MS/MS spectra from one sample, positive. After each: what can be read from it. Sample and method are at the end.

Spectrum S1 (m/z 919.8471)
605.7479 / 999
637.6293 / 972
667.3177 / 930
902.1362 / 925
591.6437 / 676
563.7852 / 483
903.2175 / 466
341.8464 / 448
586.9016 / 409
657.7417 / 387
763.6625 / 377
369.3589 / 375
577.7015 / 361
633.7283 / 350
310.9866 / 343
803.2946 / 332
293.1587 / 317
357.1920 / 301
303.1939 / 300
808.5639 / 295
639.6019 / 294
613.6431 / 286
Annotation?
Best ion formula, uncertain: C57H111N2O6+. This ion alone may not settle the call. It comes off at 1720 s.

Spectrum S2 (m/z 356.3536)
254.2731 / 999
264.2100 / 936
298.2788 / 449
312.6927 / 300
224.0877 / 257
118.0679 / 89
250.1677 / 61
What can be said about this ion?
Best ion formula, uncertain: C22H46NO2+. It comes off at 1722 s.

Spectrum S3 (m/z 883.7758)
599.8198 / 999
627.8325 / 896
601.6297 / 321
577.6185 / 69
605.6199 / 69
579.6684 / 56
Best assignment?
Composition C55H104NaO6+; not identified further. A better scan would help confirm this. Much of the strong signal is not assigned to this ion. It comes off at 1722 s.

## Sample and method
Sample origin: Homo sapiens
Mass spectrometer: LTQ Orbitrap Velos
Strain: HEK293T
Material: cells
Treatment: viral protein NSP13 plasmid
Time: 48 h
Data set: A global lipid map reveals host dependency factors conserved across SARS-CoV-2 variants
